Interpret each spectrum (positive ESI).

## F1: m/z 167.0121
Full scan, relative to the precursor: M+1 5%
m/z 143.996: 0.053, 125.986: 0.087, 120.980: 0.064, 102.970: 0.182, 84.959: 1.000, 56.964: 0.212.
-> Reads as calcium adduct ion (CaC5H7N2O2+). Confidence 0.89. RT 12.3 min. Collision energy 35.

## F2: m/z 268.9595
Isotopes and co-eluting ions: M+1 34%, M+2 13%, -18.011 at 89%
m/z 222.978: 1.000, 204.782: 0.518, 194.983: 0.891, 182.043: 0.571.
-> Reads as inorganic or metal-containing ion. Confidence 0.65. RT 12.9 min. Collision energy 35.

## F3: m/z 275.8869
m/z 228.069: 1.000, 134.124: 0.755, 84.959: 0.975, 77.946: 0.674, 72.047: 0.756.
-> Reads as inorganic or metal-containing ion. A better scan would help confirm this. Confidence 0.78. The spectrum may be mixed. RT 13.4 min. Collision energy 35.

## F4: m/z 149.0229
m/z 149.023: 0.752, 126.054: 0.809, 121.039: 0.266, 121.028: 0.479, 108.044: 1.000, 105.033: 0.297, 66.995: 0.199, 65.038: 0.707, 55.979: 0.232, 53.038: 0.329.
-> Composition C8H5O3+; not identified further. Possibly formed in the source. The spectrum may be mixed. RT 13.5 min. Collision energy 35.

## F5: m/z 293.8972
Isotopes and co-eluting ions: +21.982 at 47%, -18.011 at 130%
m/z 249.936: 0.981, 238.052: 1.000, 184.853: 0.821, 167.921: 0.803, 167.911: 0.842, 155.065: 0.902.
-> Reads as inorganic or metal-containing ion. Confidence 0.65. RT 14.0 min. Collision energy 35.

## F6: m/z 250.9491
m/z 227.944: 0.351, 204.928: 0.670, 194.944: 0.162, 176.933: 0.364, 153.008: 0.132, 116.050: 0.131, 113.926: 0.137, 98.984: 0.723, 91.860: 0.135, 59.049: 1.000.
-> Reads as inorganic or metal-containing ion. Confidence 0.80. The spectrum may be mixed. RT 12.9 min. Collision energy 35.

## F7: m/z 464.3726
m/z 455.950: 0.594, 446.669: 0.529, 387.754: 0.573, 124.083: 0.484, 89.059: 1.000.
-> Tentative composition C28H50NO4+. Much of the strong signal is not assigned to this ion. The spectrum may be mixed. RT 12.1 min. Collision energy 35.

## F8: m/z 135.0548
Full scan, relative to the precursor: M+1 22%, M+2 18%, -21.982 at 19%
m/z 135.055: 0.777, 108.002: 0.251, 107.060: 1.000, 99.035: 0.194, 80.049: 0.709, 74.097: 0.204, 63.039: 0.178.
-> Mass differences fit CO to 107.060. RT 12.0 min. Collision energy 35.

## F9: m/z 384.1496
m/z 204.086: 0.378 C8H14NO5+, 186.076: 0.206 C8H12NO4+, 168.065: 0.243 C8H10NO3+, 138.054: 1.000 C7H8NO2+, 136.839: 0.234, 131.918: 0.239, 127.038: 0.220 C6H7O3+, 117.090: 0.276 C6H13O2+, 64.088: 0.223, 62.045: 0.205.
-> Tentatively Glycan Lacto-N-biose, CC(=O)NC1C(O)OC(CO)C(O)C1OC1OC(CO)C(O)C(O)C1O or a related isomer (C14H25NO11, [M+H]+). Likely class: Organooxygen compounds. Confidence 0.63. The spectrum may be mixed. RT 11.8 min. Collision energy 35.
Structure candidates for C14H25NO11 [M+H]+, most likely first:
Glycan Lacto-N-biose, CC(=O)NC1C(O)OC(CO)C(O)C1OC1OC(CO)C(O)C(O)C1O, p=0.43
Gal.beta.1-4GlcNAc, CC(=O)NC1C(O)OC(CO)C(OC2OC(CO)C(O)C(O)C2O)C1O, p=0.11
beta-GalNAc-(1->4)-Gal, CC(=O)NC1C(OC2C(CO)OC(O)C(O)C2O)OC(CO)C(O)C1O, p=0.07
GlcNAcbeta1-3Galbeta, CC(=O)NC1C(OC2C(O)C(O)OC(CO)C2O)OC(CO)C(O)C1O, p=0.06
beta-Galp-(1->6)-GlcNAcp, CC(=O)NC1C(O)OC(COC2OC(CO)C(O)C(O)C2O)C(O)C1O, p=0.04
not listed, p=0.29

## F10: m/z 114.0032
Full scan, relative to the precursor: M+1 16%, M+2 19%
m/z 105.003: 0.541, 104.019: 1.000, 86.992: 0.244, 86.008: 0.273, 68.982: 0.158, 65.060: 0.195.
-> Reads as magnesium adduct ion (MgC2H4NO3+). Confidence 0.91. RT 12.9 min. Collision energy 35.

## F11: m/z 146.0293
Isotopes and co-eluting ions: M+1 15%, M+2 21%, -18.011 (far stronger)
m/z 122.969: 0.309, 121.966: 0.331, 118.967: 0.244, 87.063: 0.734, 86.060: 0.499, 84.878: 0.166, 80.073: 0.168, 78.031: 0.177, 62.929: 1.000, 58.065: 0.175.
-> Not annotated. RT 13.0 min. Collision energy 35.

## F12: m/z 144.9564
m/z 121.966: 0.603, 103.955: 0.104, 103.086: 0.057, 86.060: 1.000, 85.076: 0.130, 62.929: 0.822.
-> No annotation. The spectrum may be mixed. RT 12.5 min. Collision energy 35.

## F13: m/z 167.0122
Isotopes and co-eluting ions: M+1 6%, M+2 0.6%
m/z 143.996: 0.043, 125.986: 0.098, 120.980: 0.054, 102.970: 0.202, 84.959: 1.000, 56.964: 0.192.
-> Reads as calcium adduct ion (CaC5H7N2O2+). Confidence 0.89. RT 13.7 min. Collision energy 35.

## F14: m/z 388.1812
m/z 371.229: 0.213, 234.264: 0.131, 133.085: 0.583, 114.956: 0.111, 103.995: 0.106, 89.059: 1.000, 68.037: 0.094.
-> Not annotated. The spectrum may be mixed. RT 11.2 min. Collision energy 35.

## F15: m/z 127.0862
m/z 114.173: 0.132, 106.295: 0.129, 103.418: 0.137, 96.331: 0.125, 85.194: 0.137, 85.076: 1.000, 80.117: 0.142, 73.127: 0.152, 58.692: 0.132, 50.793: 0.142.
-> Composition C6H11N2O+; not identified further. A better scan would help confirm this. The spectrum may be mixed. RT 11.7 min. Collision energy 35.

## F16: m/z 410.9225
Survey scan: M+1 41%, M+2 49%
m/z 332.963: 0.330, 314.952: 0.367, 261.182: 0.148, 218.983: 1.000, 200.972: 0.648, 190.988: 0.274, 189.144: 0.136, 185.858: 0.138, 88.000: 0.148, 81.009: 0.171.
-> Reads as inorganic or metal-containing ion. Confidence 0.80. RT 12.9 min. Collision energy 35.

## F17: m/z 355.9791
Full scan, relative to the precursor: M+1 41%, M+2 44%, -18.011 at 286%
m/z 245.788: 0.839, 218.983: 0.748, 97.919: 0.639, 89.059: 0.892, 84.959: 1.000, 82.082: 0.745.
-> Reads as inorganic or metal-containing ion. Confidence 0.65. RT 12.9 min. Collision energy 35.

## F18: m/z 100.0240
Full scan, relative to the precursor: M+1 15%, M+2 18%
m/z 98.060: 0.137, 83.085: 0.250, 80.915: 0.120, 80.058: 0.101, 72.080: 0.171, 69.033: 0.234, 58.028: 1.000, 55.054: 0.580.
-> Not annotated. RT 12.9 min. Collision energy 35.

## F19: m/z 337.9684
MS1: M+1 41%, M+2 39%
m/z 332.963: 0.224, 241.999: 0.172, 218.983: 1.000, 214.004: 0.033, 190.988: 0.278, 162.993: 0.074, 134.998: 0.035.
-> Reads as inorganic or metal-containing ion. Confidence 0.80. RT 12.9 min. Collision energy 35.

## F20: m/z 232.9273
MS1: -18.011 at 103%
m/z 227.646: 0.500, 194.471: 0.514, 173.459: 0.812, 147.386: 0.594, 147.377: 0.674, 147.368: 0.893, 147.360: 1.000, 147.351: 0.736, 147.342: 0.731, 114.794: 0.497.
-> Tentative composition C4H3NaO6PS+. A better scan would help confirm this. Much of the strong signal is not assigned to this ion. RT 13.5 min. Collision energy 35.

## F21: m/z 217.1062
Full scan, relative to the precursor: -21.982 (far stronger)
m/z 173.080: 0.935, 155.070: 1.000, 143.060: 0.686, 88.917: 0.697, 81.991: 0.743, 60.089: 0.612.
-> Tentative composition C10H17O5+. A better scan would help confirm this. RT 13.2 min. Collision energy 35.

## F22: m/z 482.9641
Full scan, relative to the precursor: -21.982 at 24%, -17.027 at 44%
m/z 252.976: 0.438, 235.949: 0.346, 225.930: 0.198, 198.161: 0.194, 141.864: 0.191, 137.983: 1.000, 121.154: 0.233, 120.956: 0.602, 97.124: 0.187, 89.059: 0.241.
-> Reads as inorganic or metal-containing ion. Confidence 0.80. RT 12.6 min. Collision energy 35.

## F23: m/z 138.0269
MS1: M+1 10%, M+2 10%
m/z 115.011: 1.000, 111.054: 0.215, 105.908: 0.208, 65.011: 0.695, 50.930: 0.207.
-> Tentative composition C3H5N3NaO2+. Much of the strong signal is not assigned to this ion. RT 12.9 min. Collision energy 35.

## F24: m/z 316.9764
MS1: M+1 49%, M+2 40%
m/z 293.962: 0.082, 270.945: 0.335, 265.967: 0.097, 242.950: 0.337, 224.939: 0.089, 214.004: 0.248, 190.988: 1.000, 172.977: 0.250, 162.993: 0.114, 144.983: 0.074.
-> Reads as inorganic or metal-containing ion. Confidence 0.80. RT 12.9 min. Collision energy 35.

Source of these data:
Source: Homo sapiens
Acquired on: Obitrap ID-X Tribrid
Study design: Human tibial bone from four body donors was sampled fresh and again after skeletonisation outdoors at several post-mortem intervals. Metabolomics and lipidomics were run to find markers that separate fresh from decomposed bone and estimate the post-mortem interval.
Clinical group: deceased body donor
Material: tibial bone
Method: HILIC, positive ESI, metabolomics
Decomposition stage: Skeletonised
Time: 219 days post-mortem
Data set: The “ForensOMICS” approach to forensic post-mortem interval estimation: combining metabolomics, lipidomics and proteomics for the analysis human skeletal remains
